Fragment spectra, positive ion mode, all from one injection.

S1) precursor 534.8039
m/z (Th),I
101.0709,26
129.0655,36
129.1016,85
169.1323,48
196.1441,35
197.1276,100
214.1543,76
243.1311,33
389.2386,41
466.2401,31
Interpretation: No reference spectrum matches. No confident formula. Small ions: 101.0709 C4H9N2O+. It comes off at 3.7 min.

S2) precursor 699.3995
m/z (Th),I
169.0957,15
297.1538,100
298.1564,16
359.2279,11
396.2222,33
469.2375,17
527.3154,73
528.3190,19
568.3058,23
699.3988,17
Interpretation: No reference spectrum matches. Formula candidates: C42H55N2O7+ (score 0.08, explains 96%). It comes off at 3.6 min.

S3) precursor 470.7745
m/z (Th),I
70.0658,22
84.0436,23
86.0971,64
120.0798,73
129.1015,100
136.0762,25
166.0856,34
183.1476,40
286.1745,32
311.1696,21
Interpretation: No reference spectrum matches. No confident formula. Small ions: 86.0971 C5H12N+, 70.0658 C4H8N+. It comes off at 3.6 min.

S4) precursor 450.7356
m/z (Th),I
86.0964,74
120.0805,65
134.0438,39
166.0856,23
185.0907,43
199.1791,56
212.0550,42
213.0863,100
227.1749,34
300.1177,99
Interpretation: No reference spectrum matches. No confident formula. Small ions: 86.0964 C5H12N+. It comes off at 3.7 min.

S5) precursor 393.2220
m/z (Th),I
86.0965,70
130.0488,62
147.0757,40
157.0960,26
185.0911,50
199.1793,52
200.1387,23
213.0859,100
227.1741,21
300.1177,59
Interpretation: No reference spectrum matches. No confident formula. Small ions: 86.0965 C5H12N+. It comes off at 3.7 min.

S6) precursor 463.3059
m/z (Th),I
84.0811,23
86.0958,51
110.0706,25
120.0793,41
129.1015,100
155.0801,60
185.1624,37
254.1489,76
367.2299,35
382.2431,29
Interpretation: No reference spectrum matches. No confident formula. Small ions: 86.0958 C5H12N+, 84.0811 C5H10N+. It comes off at 3.7 min.

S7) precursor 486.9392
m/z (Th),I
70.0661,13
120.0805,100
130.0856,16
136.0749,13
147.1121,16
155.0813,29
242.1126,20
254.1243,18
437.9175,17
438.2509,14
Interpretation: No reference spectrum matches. No confident formula. Small ions: 70.0661 C4H8N+. It comes off at 3.7 min.

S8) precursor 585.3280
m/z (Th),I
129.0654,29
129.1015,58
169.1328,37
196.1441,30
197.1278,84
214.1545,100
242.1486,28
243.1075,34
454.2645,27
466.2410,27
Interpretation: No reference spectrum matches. No confident formula. It comes off at 3.7 min.

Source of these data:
Source given for the study: food metagenome
Acquired on: maXis
Preparation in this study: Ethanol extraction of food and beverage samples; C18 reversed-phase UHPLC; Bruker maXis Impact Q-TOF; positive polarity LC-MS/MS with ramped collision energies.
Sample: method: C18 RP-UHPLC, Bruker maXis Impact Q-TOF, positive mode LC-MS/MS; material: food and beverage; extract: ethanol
Project: Global Foodomics dataset 3500
Keywords: food
